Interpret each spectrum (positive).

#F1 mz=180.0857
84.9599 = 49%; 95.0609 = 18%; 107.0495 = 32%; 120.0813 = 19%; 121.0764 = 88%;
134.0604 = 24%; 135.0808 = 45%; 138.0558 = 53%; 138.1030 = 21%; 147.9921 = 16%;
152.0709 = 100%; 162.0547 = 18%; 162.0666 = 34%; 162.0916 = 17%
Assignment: Fragments with one fitting formula: 120.0813 C8H10N+. Retention time: 466 s.

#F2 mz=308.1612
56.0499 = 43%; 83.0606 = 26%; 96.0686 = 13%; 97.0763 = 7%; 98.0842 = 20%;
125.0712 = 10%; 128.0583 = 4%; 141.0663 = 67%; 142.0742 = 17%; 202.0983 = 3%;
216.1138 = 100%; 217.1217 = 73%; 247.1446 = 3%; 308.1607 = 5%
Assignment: Formula candidates: C15H22N3O4+ (100% of fragment height). The first would be C15H21N3O4 as [M+H]+. Under C15H22N3O4+: assigned ions: 216.1138 C12H14N3O+, 141.0663 C6H9N2O2+, 125.0712 C6H9N2O+, 97.0763 C5H9N2+, 83.0606 C4H7N2+, 56.0499 C3H6N+. Retention time: 469 s.

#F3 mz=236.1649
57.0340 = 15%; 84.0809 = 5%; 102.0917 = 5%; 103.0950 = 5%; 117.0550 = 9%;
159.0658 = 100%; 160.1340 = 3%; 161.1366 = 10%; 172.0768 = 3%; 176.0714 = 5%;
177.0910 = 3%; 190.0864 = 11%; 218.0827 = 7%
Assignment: Fragments with one fitting formula: 102.0917 C5H12NO+, 57.0340 C3H5O+. Retention time: 478 s.

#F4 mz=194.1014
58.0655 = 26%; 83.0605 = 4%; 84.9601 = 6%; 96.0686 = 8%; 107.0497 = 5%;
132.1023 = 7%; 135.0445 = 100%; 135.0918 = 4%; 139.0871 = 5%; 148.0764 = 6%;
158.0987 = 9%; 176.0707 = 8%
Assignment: Fragments with one fitting formula: 132.1023 C6H14NO2+, 58.0655 C3H8N+. Retention time: 469 s.

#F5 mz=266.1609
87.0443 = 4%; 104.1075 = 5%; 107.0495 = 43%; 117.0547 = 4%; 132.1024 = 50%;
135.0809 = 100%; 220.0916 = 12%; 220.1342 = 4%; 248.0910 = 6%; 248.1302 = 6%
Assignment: Ion formula probably C11H24NO6+. A better scan would help confirm this. Retention time: 467 s.
Annotated peaks: 87.0443 C4H7O2+ (loss of C7H17NO4) | 107.0495 C7H7O+ (loss of C4H17NO5) | 135.0809 C9H11O+ (loss of C2H13NO5)

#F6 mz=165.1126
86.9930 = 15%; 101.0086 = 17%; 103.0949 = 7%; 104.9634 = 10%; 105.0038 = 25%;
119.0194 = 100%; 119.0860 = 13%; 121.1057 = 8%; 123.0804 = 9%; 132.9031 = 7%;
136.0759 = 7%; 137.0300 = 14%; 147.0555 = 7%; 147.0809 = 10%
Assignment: Ion formula probably C7H17O4+. This spectrum alone may not be enough to confirm it. Much of the strong signal is not assigned to this ion. Retention time: 461 s.

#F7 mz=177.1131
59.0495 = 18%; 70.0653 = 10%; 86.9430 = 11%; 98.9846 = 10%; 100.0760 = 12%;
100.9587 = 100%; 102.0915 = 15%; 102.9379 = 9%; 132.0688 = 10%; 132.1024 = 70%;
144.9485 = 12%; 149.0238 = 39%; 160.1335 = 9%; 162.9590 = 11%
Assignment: The ion is C8H17O4+. A better scan would help confirm this. Retention time: 466 s.

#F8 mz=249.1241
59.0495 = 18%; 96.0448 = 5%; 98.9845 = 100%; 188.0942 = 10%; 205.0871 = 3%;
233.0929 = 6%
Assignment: Fragments with one fitting formula: 96.0448 C5H6NO+, 59.0495 C3H7O+. Retention time: 479 s.

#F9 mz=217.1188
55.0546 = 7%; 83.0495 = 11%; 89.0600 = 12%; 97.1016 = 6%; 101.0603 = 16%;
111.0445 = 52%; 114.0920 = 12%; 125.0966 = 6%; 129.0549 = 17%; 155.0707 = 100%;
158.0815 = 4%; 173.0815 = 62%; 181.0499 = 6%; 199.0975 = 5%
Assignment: Formula candidates: C9H17N2O4+ (85% of fragment height). The first would be C9H16N2O4 as [M+H]+. Under C9H17N2O4+: fragment formulas: 173.0815 C8H13O4+, 155.0707 C8H11O3+, 129.0549 C6H9O3+, 125.0966 C8H13O+, 114.0920 C6H12NO+, 111.0445 C6H7O2+, 101.0603 C5H9O2+, 97.1016 C7H13+, 89.0600 C4H9O2+, 83.0495 C5H7O+, 55.0546 C4H7+. Retention time: 462 s.

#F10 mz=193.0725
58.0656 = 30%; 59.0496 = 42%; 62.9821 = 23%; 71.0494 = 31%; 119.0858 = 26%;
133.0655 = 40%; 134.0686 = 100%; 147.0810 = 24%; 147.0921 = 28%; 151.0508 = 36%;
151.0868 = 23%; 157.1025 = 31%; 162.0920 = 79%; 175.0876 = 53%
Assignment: Fragments with one fitting formula: 119.0858 C9H11+, 71.0494 C4H7O+, 59.0496 C3H7O+, 58.0656 C3H8N+. Retention time: 479 s.

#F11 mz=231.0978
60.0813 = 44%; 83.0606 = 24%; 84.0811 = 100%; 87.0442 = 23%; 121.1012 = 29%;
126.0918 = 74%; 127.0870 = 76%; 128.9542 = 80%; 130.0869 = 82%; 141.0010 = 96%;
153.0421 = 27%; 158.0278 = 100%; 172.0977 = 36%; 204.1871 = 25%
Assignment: The ion is C9H15N2O5+. A better scan would help confirm this. Retention time: 477 s.
Annotated peaks: 60.0813 C3H10N+ (loss of C6H5NO5) | 83.0606 C4H7N2+ (loss of C5H8O5) | 84.0811 C5H10N+ (loss of C4H5NO5) | 87.0442 C4H7O2+ (loss of C5H8N2O3) | 126.0918 C7H12NO+ (loss of C2H3NO4) | 127.0870 C6H11N2O+ (loss of C3H4O4) | 130.0869 C6H12NO2+ (loss of C3H3NO3) | 153.0421 C7H7NO3+• | 172.0977 C8H14NO3+ (loss of CHNO2)

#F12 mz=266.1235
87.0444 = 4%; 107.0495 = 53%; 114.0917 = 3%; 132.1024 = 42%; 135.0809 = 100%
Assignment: Fragments with one fitting formula: 132.1024 C6H14NO2+. Formula candidates: C10H20NO7+ (100% of fragment height). Retention time: 469 s.

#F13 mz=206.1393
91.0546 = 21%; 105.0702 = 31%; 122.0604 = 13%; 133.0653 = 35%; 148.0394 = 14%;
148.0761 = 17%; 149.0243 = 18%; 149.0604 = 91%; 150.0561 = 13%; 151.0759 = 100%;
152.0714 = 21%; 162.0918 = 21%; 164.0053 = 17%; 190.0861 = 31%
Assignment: Ion formula probably C9H20NO4+. This spectrum alone may not be enough to confirm it. Much of the strong signal is not assigned to this ion. Retention time: 477 s.

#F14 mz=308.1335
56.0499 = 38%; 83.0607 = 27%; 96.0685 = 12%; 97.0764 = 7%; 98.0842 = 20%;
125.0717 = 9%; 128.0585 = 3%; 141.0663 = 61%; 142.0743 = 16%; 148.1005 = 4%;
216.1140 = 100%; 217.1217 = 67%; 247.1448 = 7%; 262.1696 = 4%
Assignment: Fragments with one fitting formula: 141.0663 C6H9N2O2+, 125.0717 C6H9N2O+, 97.0764 C5H9N2+, 83.0607 C4H7N2+, 56.0499 C3H6N+. Retention time: 467 s.

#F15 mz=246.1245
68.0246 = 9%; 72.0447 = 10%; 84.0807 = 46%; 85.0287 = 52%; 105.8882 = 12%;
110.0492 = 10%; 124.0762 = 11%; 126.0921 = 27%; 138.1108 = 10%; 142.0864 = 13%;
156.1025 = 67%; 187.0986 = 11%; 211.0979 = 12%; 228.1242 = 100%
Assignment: Fragments with one fitting formula: 156.1025 C8H14NO2+, 142.0864 C7H12NO2+, 126.0921 C7H12NO+, 124.0762 C7H10NO+, 85.0287 C4H5O2+, 84.0807 C5H10N+, 72.0447 C3H6NO+, 68.0246 C2H2N3+. Retention time: 465 s.

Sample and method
Acquired on: Q Exactive
Preparation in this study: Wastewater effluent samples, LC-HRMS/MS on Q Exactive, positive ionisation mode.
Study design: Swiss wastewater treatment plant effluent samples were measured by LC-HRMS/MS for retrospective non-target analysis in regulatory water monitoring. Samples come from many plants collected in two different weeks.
Method: positive mode LC-MS/MS Q Exactive
Material: wastewater effluent
Study: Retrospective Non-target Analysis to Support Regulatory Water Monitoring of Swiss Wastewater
